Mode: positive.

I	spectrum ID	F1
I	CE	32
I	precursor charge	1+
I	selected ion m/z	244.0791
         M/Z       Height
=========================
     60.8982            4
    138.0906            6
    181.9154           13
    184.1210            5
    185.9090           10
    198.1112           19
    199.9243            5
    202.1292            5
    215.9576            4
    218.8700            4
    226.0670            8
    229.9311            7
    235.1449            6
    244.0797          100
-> Best ion formula, uncertain: C8H15NNaO6+. A better scan would help confirm this. RT 413 s.

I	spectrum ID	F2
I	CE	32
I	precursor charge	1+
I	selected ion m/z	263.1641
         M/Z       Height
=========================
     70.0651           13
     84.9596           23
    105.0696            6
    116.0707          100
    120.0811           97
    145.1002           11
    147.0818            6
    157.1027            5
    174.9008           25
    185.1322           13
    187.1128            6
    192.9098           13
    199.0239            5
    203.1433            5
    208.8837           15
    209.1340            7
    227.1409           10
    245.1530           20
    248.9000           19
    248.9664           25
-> Low-mass fragments fit 105.0696 C8H9+, 70.0651 C4H8N+. No confident formula. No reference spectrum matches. The spectrum may be mixed. RT 415 s.

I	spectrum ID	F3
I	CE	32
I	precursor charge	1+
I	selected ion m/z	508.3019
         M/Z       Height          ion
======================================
     70.0653            2     C4H8N+
     83.0606            2    C4H7N2+
     84.0443            2    C4H6NO+
     84.0812            3    C5H10N+
     86.0966            2    C5H12N+
     93.0446            1
     95.0603            4    C5H7N2+
    110.0714           40    C5H8N3+
    111.0551            2
    112.0870            3   C5H10N3+
    120.0809            4    C8H10N+
    129.1027            3  C6H13N2O+
    156.0764           14 C6H10N3O2+
    156.0989            1
    333.1968            1
    379.1979            1
    444.2885            2
    462.2959           19 C25H40N3O5+
    464.3212            3
    490.2983            1
    508.3035          100  precursor
-> Best ion formula, uncertain: C26H42N3O7+. RT 415 s.

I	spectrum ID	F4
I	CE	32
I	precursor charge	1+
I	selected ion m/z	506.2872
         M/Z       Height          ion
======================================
     70.0649            9     C4H8N+
     72.0804            3    C4H10N+
     83.0604            3    C4H7N2+
     84.0446            3    C4H6NO+
     84.0807            6    C5H10N+
     86.0962            7    C5H12N+
     95.0604            5    C5H7N2+
    110.0714           63    C5H8N3+
    112.0873            3   C5H10N3+
    119.9470            2
    129.1027            4  C6H13N2O+
    136.0751            3   C8H10NO+
    156.0770           51 C6H10N3O2+
    175.1140            2
    201.1249            4
    217.1248            4
    460.2780           11
    488.2727            4
    506.2877          100  precursor
-> Best ion formula, uncertain: C26H40N3O7+. RT 416 s.

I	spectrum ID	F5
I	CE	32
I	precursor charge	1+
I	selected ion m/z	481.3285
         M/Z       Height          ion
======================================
     70.0651            7     C4H8N+
     84.0442           11    C4H6NO+
     84.0806           40    C5H10N+
     86.0966           53    C5H12N+
     87.0547            6   C3H7N2O+
     88.0393           18   C3H6NO2+
    110.0715          100
    129.1030           22  C6H13N2O+
    141.1024            7  C7H13N2O+
    156.0774           34
    156.1030           10  C8H14NO2+
    158.0928            5
    159.0760            6 C6H11N2O3+
    183.1140            8
    186.0888            5
    201.1238           68 C9H17N2O3+
    202.1255            6
    229.1186            9 C10H17N2O4+
    236.1653            5 C14H22NO2+
    303.8055            5
    335.2448            6
    352.2463            5
    419.2983           20
    436.3057            9 C25H42NO5+
    437.3087           64
    464.3186           11
    466.9451            6
    481.3270            6  precursor
-> Best ion formula, uncertain: C26H45N2O6+. A better scan would help confirm this. RT 412 s.

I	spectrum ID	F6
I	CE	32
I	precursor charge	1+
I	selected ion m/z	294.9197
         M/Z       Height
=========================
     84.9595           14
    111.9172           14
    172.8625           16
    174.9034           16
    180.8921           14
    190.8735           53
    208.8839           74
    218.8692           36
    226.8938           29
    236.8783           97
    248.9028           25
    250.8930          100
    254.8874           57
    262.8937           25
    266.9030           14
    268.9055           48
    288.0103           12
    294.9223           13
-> Reads as inorganic or metal-containing ion. RT 414 s.

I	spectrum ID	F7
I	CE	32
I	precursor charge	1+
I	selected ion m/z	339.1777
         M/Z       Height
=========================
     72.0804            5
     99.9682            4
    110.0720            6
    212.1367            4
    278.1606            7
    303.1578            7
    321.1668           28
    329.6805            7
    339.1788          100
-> Precursor loses H2O to 321.1668, 2 H2O to 303.1578. Low-mass fragments fit 72.0804 C4H10N+. No confident formula. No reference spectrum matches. RT 415 s.

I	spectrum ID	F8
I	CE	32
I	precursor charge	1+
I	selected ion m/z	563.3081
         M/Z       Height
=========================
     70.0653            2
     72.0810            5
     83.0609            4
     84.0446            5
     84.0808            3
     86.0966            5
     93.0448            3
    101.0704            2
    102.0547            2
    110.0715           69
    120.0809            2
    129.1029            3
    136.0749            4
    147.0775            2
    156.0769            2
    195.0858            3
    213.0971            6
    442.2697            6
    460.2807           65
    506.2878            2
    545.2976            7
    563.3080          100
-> Ranked ion formulas (unconfirmed): C28H43N4O8+, score 0.53. If right, neutral C28H42N4O8, [M+H]+. Under C28H43N4O8+: main product ions: 545.2976 C28H41N4O7+, 460.2807 C25H38N3O5+, 442.2697 C25H36N3O4+, 213.0971 C7H17O7+, 195.0858 C7H15O6+, 110.0715 C5H8N3+, 86.0966 C5H12N+, 84.0808 C5H10N+, 84.0446 C4H6NO+, 83.0609 C4H7N2+, 72.0810 C4H10N+. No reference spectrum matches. RT 415 s.

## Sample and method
Sample origin: Homo sapiens
MS platform: Thermo Q Exactive HF-X Orbitrap
Study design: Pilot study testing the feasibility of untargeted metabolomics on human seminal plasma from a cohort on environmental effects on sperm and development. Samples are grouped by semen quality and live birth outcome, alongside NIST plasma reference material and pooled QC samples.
Clinical group: normal semen quality
Birth outcome: Not-live birth
Material: seminal plasma
Run details: seminal quality: NSQ; chromatography: Reversed phase; Acquity UPLC HSS T3 C18 (100 x 2.1mm, 1.8um)
Dataset: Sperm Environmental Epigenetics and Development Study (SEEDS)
